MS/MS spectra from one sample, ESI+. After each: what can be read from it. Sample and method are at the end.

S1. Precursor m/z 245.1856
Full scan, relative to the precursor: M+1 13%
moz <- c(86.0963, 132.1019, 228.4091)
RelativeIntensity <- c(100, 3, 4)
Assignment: Tentatively H-Leu-Ile-OH, CCC(C)C(NC(=O)C(N)CC(C)C)C(=O)O or a related isomer (C12H24N2O3, [M+H]+). Confidence 0.52. Retention 2.4 min. Energy setting: 50.
Annotated peaks: 86.0963 C5H12N+
Chance of each structure for C12H24N2O3 [M+H]+: Isoleucylisoleucine, CCC(C)C(N)C(=O)NC(C(=O)O)C(C)CC 0.06; Leucylleucine, CC(C)CC(N)C(=O)NC(CC(C)C)C(=O)O 0.05; H-Leu-Ile-OH, CCC(C)C(NC(=O)C(N)CC(C)C)C(=O)O 0.05; H-Ile-Leu-OH, CCC(C)C(N)C(=O)NC(CC(C)C)C(=O)O 0.04; none of these 0.80

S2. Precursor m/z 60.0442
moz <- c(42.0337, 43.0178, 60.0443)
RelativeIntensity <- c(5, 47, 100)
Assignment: The ion is C2H6NO+. Possibly formed in the source. Confidence 1.00. Retention 2.4 min. Energy setting: 50.
Annotated peaks: 60.0443 C2H6NO+ (precursor); 43.0178 C2H3O+; 42.0337 C2H4N+

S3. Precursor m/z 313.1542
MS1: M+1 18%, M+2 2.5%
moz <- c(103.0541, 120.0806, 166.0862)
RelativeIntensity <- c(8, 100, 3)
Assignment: Likely Phe-Phe, NC(Cc1ccccc1)C(=O)NC(Cc1ccccc1)C(=O)O or a close isomer (C18H20N2O3, [M+H]+). Confidence 0.82. Retention 2.4 min. Energy setting: 50.
Annotated peaks: 120.0806 C8H10N+; 103.0541 C8H7+
Chance of each structure for C18H20N2O3 [M+H]+: Phe-Phe, NC(Cc1ccccc1)C(=O)NC(Cc1ccccc1)C(=O)O 0.82; none of these 0.18

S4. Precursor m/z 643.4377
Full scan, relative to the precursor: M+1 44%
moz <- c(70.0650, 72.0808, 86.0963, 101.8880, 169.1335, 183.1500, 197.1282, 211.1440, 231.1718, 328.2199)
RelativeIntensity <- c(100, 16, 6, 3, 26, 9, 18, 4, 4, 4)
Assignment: Tentative composition C31H59N6O8+. Confidence 0.57. Retention 2.4 min. Energy setting: 50.
Annotated peaks: 197.1282 C10H17N2O2+; 169.1335 C9H17N2O+; 86.0963 C5H12N+; 72.0808 C4H10N+; 70.0650 C4H8N+

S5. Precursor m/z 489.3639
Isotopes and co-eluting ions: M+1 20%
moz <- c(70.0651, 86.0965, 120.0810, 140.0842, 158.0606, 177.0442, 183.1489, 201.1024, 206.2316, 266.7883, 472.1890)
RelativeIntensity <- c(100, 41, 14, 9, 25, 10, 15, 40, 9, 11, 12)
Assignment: Tentatively H-Leu-Ile-OH, CCC(C)C(NC(=O)C(N)CC(C)C)C(=O)O or a related isomer (C12H24N2O3, [2M+H]+). This ion alone may not settle the call. Confidence 0.51. Retention 2.4 min. Energy setting: 50.
Annotated peaks: 201.1024 C12H13N2O+; 183.1489 C10H19N2O+; 158.0606 C10H8NO+; 120.0810 C8H10N+; 86.0965 C5H12N+; 70.0651 C4H8N+

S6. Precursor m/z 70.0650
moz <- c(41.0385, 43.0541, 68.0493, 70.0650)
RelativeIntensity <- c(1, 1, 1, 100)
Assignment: The ion is C4H8N+. Confidence 0.99. Retention 2.5 min. Energy setting: 50.
Annotated peaks: 70.0650 C4H8N+ (precursor); 43.0541 C3H7+; 41.0385 C3H5+

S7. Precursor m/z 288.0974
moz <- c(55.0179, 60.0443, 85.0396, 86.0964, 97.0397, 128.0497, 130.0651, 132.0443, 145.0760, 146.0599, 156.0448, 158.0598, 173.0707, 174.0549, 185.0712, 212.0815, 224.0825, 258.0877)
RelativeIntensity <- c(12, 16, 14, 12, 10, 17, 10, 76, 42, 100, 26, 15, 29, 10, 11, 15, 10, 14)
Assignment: Likely formula C14H13N3O4 ([M+H]+, ion C14H14N3O4+). Confidence 0.78. Retention 2.5 min. Energy setting: 50.
Annotated peaks: 258.0877 C13H12N3O3+; 224.0825 C13H10N3O+; 212.0815 C12H10N3O+; 185.0712 C11H9N2O+; 174.0549 C10H8NO2+; 173.0707 C10H9N2O+; 158.0598 C10H8NO+; 156.0448 C10H6NO+; 146.0599 C9H8NO+; 145.0760 C9H9N2+; 132.0443 C8H6NO+; 130.0651 C9H8N+; 128.0497 C9H6N+; 97.0397 C4H5N2O+; 85.0396 C3H5N2O+; 60.0443 C2H6NO+; 55.0179 C3H3O+

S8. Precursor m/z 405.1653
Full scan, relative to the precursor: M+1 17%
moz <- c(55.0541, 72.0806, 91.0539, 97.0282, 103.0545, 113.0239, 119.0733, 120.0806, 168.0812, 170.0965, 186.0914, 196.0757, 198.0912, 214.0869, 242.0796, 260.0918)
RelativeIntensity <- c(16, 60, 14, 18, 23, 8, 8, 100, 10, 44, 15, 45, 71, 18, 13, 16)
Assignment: Likely formula C20H24N2O7 ([M+H]+, ion C20H25N2O7+). Confidence 0.75. Retention 2.5 min. Energy setting: 50.
Annotated peaks: 260.0918 C14H14NO4+; 214.0869 C13H12NO2+; 198.0912 C13H12NO+; 196.0757 C13H10NO+; 186.0914 C12H12NO+; 170.0965 C12H12N+; 168.0812 C12H10N+; 120.0806 C8H10N+; 113.0239 C5H5O3+; 103.0545 C8H7+; 97.0282 C5H5O2+; 91.0539 C7H7+; 72.0806 C4H10N+; 55.0541 C4H7+

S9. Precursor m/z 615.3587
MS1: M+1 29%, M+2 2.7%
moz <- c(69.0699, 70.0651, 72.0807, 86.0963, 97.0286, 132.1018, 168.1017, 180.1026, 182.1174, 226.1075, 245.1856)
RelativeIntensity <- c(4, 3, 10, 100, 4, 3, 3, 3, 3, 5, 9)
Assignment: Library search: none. Formula candidates: C29H51N4O10+, score 0.61. Top candidate: [M+H]+ of C29H50N4O10. Assuming C29H51N4O10+: fragment formulas: 245.1856 C12H25N2O3+, 226.1075 C11H16NO4+, 86.0963 C5H12N+, 72.0807 C4H10N+, 69.0699 C5H9+. Retention 2.5 min. Energy setting: 50.

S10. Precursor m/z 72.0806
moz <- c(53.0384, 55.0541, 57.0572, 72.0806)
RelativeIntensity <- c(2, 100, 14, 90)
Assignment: The ion is C4H10N+. Possibly formed in the source. Confidence 1.00. Retention 2.5 min. Energy setting: 50.
Annotated peaks: 72.0806 C4H10N+ (precursor); 55.0541 C4H7+

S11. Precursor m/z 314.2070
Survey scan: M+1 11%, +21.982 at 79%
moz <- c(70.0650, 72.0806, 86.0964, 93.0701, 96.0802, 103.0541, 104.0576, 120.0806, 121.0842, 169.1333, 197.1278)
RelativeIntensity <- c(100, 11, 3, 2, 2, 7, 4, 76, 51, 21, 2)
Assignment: Tentatively Pro-Val-Val, CC(C)C(NC(=O)C(NC(=O)C1CCCN1)C(C)C)C(=O)O or a related isomer (C15H27N3O4, [M+H]+). Confidence 0.64. Retention 2.5 min. Energy setting: 50.
Annotated peaks: 169.1333 C9H17N2O+; 120.0806 C8H10N+; 103.0541 C8H7+; 72.0806 C4H10N+; 70.0650 C4H8N+
Chance of each structure for C15H27N3O4 [M+H]+: Pro-Val-Val, CC(C)C(NC(=O)C(NC(=O)C1CCCN1)C(C)C)C(=O)O 0.64; none of these 0.36

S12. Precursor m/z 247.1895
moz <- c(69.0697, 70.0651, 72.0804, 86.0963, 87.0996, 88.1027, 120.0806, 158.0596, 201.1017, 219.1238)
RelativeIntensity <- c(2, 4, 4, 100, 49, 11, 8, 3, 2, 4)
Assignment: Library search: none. No confident formula. By mass alone: 86.0963 C5H12N+. Often a marker: 86.0963 (leucine or isoleucine immonium); isomers are possible. The spectrum may be mixed. Retention 2.5 min. Energy setting: 50.

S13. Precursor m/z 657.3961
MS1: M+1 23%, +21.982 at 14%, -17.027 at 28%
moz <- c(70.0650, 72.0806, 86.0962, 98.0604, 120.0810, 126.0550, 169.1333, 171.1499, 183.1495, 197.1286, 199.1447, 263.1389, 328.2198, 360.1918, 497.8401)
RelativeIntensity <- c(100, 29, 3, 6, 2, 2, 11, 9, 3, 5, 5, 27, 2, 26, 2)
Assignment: Tentatively CC(C)C(N)C(=O)NC(C(=O)NC(C(=O)N1CCCC1C(=O)N1CCCC1C(=O)NC(Cc1ccccc1)C(=O)O)C(C)C)C(C)C or a related isomer (C34H52N6O7, [M+H]+). Likely class: Polypeptides. Confidence 0.66. Retention 2.5 min. Energy setting: 50.
Annotated peaks: 360.1918 C19H26N3O4+; 263.1389 C14H19N2O3+; 199.1447 C10H19N2O2+; 197.1286 C10H17N2O2+; 171.1499 C9H19N2O+; 169.1333 C9H17N2O+; 98.0604 C5H8NO+; 72.0806 C4H10N+; 70.0650 C4H8N+
Chance of each structure for C34H52N6O7 [M+H]+: CC(C)C(N)C(=O)NC(C(=O)NC(C(=O)N1CCCC1C(=O)N1CCCC1C(=O)NC(Cc1ccccc1)C(=O)O)C(C)C)C(C)C 0.66; none of these 0.34

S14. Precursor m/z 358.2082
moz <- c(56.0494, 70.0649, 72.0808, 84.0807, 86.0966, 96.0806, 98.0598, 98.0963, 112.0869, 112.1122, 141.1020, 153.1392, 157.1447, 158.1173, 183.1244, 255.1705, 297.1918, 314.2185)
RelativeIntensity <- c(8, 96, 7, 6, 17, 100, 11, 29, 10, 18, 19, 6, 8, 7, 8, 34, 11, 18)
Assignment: Tentative composition C15H28N5O5+. This spectrum alone may not be enough to confirm it. Confidence 0.77. Retention 2.5 min. Energy setting: 50.
Annotated peaks: 314.2185 C14H28N5O3+; 297.1918 C14H25N4O3+; 255.1705 C13H23N2O3+; 183.1244 C8H15N4O+; 158.1173 C8H16NO2+; 157.1447 C7H17N4+; 153.1392 C9H17N2+; 141.1020 C7H13N2O+; 112.1122 C7H14N+; 112.0869 C5H10N3+; 98.0963 C6H12N+; 98.0598 C5H8NO+; 96.0806 C6H10N+; 86.0966 C5H12N+; 84.0807 C5H10N+; 72.0808 C4H10N+; 70.0649 C4H8N+; 56.0494 C3H6N+

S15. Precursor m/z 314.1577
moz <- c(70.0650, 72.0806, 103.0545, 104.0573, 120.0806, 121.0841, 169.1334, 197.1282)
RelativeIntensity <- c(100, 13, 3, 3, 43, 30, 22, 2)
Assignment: Tentatively Phe-Phe, NC(Cc1ccccc1)C(=O)NC(Cc1ccccc1)C(=O)O or a related isomer (C18H20N2O3, [M+H]+). The selected precursor is its M+1 isotope peak. Confidence 0.57. The spectrum may be mixed. Retention 2.5 min. Energy setting: 50.

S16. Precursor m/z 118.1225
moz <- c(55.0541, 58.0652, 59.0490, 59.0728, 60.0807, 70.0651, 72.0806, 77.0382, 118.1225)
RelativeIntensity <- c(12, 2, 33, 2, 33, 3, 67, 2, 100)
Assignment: Likely formula C6H16NO ([M]+, ion C6H16NO+). Likely class: Organonitrogen compounds. Confidence 0.84. The spectrum may be mixed. Retention 2.5 min. Energy setting: 50.
Annotated peaks: 118.1225 C6H16NO+ (precursor); 72.0806 C4H10N+; 70.0651 C4H8N+; 60.0807 C3H10N+; 59.0490 C3H7O+; 55.0541 C4H7+
Chance of each structure for C6H16NO [M]+: 2-methylcholine, CC(O)C[N+](C)(C)C 0.44; 3-hydroxypropyl(trimethyl)azanium, C[N+](C)(C)CCCO 0.26; none of these 0.30

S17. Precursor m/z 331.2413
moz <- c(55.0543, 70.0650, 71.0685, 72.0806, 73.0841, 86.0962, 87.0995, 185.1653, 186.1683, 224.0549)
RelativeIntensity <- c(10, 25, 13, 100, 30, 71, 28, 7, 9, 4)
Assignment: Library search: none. No confident formula. By mass alone: 86.0962 C5H12N+, 72.0806 C4H10N+, 70.0650 C4H8N+, 55.0543 C4H7+. Often a marker: 86.0962 (leucine or isoleucine immonium), 70.0650 (proline immonium); isomers are possible. Retention 2.5 min. Energy setting: 50.

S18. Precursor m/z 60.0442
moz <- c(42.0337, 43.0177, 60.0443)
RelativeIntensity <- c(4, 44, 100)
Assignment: The ion is C2H6NO+. Confidence 1.00. Retention 2.5 min. Energy setting: 50.
Annotated peaks: 60.0443 C2H6NO+ (precursor); 43.0177 C2H3O+; 42.0337 C2H4N+

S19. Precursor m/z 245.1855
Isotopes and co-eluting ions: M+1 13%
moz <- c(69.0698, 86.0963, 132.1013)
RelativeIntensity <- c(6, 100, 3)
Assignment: Tentatively H-Leu-Ile-OH, CCC(C)C(NC(=O)C(N)CC(C)C)C(=O)O or a related isomer (C12H24N2O3, [M+H]+). Likely class: Carboxylic acids and derivatives. Confidence 0.52. Retention 2.5 min. Energy setting: 50.
Annotated peaks: 86.0963 C5H12N+; 69.0698 C5H9+
Chance of each structure for C12H24N2O3 [M+H]+: Isoleucylisoleucine, CCC(C)C(N)C(=O)NC(C(=O)O)C(C)CC 0.06; Leucylleucine, CC(C)CC(N)C(=O)NC(CC(C)C)C(=O)O 0.05; H-Leu-Ile-OH, CCC(C)C(NC(=O)C(N)CC(C)C)C(=O)O 0.05; H-Ile-Leu-OH, CCC(C)C(N)C(=O)NC(CC(C)C)C(=O)O 0.04; none of these 0.80

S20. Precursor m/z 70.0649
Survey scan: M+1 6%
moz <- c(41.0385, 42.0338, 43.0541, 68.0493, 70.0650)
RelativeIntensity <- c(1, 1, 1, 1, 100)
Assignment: Likely formula C4H7N ([M+H]+, ion C4H8N+). Confidence 0.88. Retention 2.5 min. Energy setting: 50.
Annotated peaks: 70.0650 C4H8N+ (precursor); 43.0541 C3H7+; 42.0338 C2H4N+; 41.0385 C3H5+
Chance of each structure for C4H7N [M+H]+: 1-Pyrroline, C1=NCCC1 0.21; none of these 0.79

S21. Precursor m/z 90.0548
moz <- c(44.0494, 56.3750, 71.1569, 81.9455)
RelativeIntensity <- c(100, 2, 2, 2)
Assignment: Likely formula C3H7NO2 ([M+H]+, ion C3H8NO2+). This scan alone may not settle the call. Confidence 0.78. Retention 2.5 min. Energy setting: 50.
Annotated peaks: 44.0494 C2H6N+
Chance of each structure for C3H7NO2 [M+H]+: Alanine, CC(N)C(=O)O 0.31; Ethyl carbamate, CCOC(N)=O 0.05; beta-Alanine, NCCC(=O)O 0.03; none of these 0.61

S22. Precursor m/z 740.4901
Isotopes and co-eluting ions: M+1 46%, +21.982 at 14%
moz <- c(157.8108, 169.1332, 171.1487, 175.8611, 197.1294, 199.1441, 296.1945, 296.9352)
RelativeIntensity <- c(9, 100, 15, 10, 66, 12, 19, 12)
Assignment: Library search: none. No confident formula. By mass alone: 171.1487 C9H19N2O+, 169.1332 C9H17N2O+. Retention 2.5 min. Energy setting: 50.

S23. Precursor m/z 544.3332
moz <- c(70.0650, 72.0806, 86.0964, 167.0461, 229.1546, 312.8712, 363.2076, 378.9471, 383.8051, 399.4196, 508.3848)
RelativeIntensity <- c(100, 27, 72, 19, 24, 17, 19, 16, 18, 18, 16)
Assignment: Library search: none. No confident formula. By mass alone: 86.0964 C5H12N+, 72.0806 C4H10N+, 70.0650 C4H8N+. Often a marker: 86.0964 (leucine or isoleucine immonium), 70.0650 (proline immonium); isomers are possible. The spectrum may be mixed. Retention 2.5 min. Energy setting: 50.

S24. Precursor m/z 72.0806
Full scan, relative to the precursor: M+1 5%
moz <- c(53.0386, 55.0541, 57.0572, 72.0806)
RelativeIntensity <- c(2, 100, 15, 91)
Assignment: The ion is C4H10N+. Possibly formed in the source. Confidence 1.00. Retention 2.6 min. Energy setting: 50.
Annotated peaks: 72.0806 C4H10N+ (precursor); 55.0541 C4H7+

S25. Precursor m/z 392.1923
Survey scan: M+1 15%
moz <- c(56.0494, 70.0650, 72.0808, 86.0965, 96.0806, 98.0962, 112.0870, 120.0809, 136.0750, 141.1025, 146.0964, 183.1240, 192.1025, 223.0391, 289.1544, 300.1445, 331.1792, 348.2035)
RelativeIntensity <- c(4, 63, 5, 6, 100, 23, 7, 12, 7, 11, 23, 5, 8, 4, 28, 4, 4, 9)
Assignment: Tentative composition C18H26N5O5+. Confidence 0.53. Retention 2.6 min. Energy setting: 50.
Annotated peaks: 348.2035 C17H26N5O3+; 300.1445 C15H18N5O2+; 289.1544 C16H21N2O3+; 192.1025 C11H14NO2+; 183.1240 C8H15N4O+; 146.0964 C10H12N+; 141.1025 C7H13N2O+; 136.0750 C8H10NO+; 120.0809 C8H10N+; 112.0870 C5H10N3+; 98.0962 C6H12N+; 96.0806 C6H10N+; 86.0965 C5H12N+; 72.0808 C4H10N+; 70.0650 C4H8N+; 56.0494 C3H6N+

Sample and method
Organism or sample type: Escherichia coli
Instrument: Thermo Orbitrap Exploris 240
Material: culture supernatant
Time: 0 h
Dose: 4x MIC
Strain: clinical isolate
Study: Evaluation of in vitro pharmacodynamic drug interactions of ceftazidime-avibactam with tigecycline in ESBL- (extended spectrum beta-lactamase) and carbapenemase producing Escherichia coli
